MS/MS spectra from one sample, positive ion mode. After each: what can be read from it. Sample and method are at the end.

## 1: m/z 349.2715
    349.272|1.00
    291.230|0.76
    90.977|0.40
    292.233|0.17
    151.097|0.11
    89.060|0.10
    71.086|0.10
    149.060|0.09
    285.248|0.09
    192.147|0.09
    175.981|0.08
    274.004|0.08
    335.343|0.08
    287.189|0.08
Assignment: Composition C20H38NaO3+; not identified further. This ion alone may not settle the call. It comes off at 326 s.

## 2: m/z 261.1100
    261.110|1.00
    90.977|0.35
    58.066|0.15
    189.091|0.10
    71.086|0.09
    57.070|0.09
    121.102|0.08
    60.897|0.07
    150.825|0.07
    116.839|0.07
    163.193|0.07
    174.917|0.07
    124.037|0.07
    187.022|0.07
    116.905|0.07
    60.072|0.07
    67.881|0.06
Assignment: Composition C13H18NaO4+; not identified further. This ion alone may not settle the call. It comes off at 328 s.

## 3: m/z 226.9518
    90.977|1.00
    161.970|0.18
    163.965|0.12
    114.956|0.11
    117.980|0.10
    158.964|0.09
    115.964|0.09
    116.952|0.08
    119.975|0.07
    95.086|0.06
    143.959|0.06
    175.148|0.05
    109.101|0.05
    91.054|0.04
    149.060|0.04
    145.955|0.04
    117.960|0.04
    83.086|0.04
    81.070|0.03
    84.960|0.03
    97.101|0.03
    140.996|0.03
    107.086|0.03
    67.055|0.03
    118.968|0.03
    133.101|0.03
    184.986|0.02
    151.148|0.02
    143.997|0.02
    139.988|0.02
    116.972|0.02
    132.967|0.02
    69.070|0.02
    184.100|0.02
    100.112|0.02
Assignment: Reads as inorganic or metal-containing ion. It comes off at 328 s.

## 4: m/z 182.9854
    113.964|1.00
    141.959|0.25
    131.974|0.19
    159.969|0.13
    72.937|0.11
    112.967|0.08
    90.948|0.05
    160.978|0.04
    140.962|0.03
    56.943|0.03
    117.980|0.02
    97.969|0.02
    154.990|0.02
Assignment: Reads as inorganic or metal-containing ion. It comes off at 329 s.

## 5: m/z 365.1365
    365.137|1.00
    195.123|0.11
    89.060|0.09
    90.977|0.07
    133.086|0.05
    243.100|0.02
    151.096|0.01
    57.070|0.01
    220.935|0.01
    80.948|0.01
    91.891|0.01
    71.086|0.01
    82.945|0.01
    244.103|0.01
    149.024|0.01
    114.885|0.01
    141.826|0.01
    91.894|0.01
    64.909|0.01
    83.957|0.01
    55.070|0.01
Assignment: Ion formula probably C20H22NaO5+. This scan alone may not settle the call. It comes off at 330 s.

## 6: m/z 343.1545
    163.076|1.00 [C10H11O2+]
    105.034|0.67 [C7H5O+]
    164.079|0.11
    106.037|0.05
Assignment: Tentatively Di(propylene glycol) dibenzoate, CC(COCC(C)OC(=O)c1ccccc1)OC(=O)c1ccccc1 (C20H22O5, [M+H]+). Class: Benzene and substituted derivatives. It comes off at 330 s.
Ranked candidates for C20H22O5 [M+H]+: Di(propylene glycol) dibenzoate, CC(COCC(C)OC(=O)c1ccccc1)OC(=O)c1ccccc1 (0.61); 2-(2-benzoyloxypropoxy)propyl benzoate, CC(COC(=O)c1ccccc1)OCC(C)OC(=O)c1ccccc1 (0.11); 3-(3-benzoyloxypropoxy)propyl benzoate, O=C(OCCCOCCCOC(=O)c1ccccc1)c1ccccc1 (0.10); 2-(1-benzoyloxypropan-2-yloxy)propyl benzoate, CC(COC(=O)c1ccccc1)OC(C)COC(=O)c1ccccc1 (0.09); none of these (0.09)

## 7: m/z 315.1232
    149.060|1.00 [C9H9O2+ (piece *CCOC(=O)c1ccccc1)]
    105.034|0.17 [C7H5O+ benzoyl]
    150.063|0.11
Assignment: [M+H]+ of C18H18O5, probably Diethylene glycol dibenzoate, O=C(OCCOCCOC(=O)c1ccccc1)c1ccccc1. It comes off at 330 s.
Ranked candidates for C18H18O5 [M+H]+: Diethylene glycol dibenzoate, O=C(OCCOCCOC(=O)c1ccccc1)c1ccccc1 (0.84); none of these (0.16)

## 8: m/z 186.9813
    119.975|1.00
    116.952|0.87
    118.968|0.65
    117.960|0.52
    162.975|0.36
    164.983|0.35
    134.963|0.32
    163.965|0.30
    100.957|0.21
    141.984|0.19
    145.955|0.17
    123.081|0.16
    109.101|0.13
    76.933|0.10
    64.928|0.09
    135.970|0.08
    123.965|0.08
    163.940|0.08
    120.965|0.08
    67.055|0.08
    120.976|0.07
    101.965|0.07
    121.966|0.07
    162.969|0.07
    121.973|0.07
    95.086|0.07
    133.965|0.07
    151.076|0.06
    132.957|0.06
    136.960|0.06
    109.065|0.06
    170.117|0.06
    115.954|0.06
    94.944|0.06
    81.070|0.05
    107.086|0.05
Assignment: Reads as inorganic or metal-containing ion. It comes off at 331 s.

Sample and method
MS platform: Q Exactive
Study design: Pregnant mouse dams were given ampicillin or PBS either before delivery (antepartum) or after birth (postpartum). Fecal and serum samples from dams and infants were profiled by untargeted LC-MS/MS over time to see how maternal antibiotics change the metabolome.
Sample: method: C18 positive mode DDA Q Exactive; run type: blank
Project: Maternal Infant Mouse Antibiotics
